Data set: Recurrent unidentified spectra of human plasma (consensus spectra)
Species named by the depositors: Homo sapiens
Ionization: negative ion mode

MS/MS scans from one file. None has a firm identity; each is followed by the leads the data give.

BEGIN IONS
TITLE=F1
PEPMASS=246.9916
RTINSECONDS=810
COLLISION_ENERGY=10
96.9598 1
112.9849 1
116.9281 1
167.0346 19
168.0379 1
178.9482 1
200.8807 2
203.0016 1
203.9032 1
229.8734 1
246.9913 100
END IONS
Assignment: Neutral losses: SO3 to 167.0346. Tentative formulas, best first: C8H7O7S- (score 0.81, explains 48%). If right, neutral C8H8O7S, [M-H]-. Assuming C8H7O7S-: assigned ions: 203.0016 C7H7O5S-, 167.0346 C8H7O4-, 96.9598 HO4S-. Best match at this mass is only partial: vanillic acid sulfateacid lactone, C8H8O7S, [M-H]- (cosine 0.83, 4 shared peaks).

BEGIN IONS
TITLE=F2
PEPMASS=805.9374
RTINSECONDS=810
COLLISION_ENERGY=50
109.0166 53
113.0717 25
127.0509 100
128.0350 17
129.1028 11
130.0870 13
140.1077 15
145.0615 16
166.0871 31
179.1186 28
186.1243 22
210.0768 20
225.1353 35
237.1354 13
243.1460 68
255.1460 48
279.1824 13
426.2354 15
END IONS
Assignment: Fragments with one fitting formula: 145.0615 C5H9N2O3-, 140.1077 C8H14NO-, 130.0870 C6H12NO2-, 129.1028 C6H13N2O-, 128.0350 C5H6NO3-, 127.0509 C5H7N2O2-, 113.0717 C5H9N2O-. No confident formula. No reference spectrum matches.

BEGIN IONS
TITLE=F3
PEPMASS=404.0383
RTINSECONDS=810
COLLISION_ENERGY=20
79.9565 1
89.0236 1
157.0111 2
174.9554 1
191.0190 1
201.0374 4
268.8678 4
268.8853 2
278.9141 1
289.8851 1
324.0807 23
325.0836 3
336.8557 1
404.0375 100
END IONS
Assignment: Neutral losses: SO3 to 324.0807. Tentative formulas, best first: C17H14N3O5S2- (score 0.81, explains 57%). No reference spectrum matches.

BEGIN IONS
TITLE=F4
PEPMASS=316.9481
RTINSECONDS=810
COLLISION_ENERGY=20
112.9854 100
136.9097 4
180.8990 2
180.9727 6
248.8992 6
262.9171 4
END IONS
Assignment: Reads as inorganic or metal-containing ion. Estimated probability 0.80.

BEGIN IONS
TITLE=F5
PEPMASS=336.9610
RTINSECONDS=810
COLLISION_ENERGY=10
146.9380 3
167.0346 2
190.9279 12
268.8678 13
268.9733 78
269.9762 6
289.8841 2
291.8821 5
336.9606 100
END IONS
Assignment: Reads as inorganic or metal-containing ion. Estimated probability 0.80.

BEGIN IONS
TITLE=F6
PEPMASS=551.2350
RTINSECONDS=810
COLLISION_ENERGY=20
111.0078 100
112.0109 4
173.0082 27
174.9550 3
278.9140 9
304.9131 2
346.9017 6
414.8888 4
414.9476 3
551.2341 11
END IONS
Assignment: Tentative composition C24H39O14-. Estimated probability 0.67.
Annotated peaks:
551.2341 C24H39O14- precursor
173.0082 C6H5O6-
111.0078 C5H3O3-

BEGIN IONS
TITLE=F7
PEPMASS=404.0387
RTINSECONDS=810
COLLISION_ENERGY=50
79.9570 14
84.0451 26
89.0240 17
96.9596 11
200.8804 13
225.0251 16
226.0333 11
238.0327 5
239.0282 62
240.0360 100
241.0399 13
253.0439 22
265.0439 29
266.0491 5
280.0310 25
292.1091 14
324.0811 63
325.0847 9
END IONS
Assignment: Neutral losses: SO3 to 324.0811. Fragments with one fitting formula: 89.0240 C3H5O3-, 84.0451 C4H6NO-. Often a marker: 89.0240 (lactate); isomers are possible. Tentative formulas, best first: C17H14N3O5S2- (score 0.23, explains 92%). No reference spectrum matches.

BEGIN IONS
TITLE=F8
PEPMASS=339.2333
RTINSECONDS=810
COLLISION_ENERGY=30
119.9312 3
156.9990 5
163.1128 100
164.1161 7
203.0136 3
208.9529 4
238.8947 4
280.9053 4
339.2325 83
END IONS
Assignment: Tentatively 2,2`-Methylenebis(6-tert-butyl-p-cresol), Cc1cc(Cc2cc(C)cc(C(C)(C)C)c2O)c(O)c(C(C)(C)C)c1 (C23H32O2, [M-H]-). Class: Benzene and substituted derivatives. A better scan would help confirm this. Estimated probability 0.54.
Possible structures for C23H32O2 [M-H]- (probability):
2,2`-Methylenebis(6-tert-butyl-p-cresol), Cc1cc(Cc2cc(C)cc(C(C)(C)C)c2O)c(O)c(C(C)(C)C)c1: 54%
Cc1cc(O)c(C(C)(C)C)cc1Cc1cc(C(C)(C)C)c(O)cc1C: 6%
CCC(C)(C)c1ccc(O)c(Cc2cc(C(C)(C)CC)ccc2O)c1: 4%
Cc1cc(C(C)(C)C)cc(Cc2cc(C(C)(C)C)cc(C)c2O)c1O: 4%
Cc1cc(C(C)(C)C)cc(O)c1Cc1c(C)cc(C(C)(C)C)cc1O: 3%
other: 29%
Annotated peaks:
339.2325 C23H31O2- precursor
163.1128 C11H15O- (loss of C12H16O)
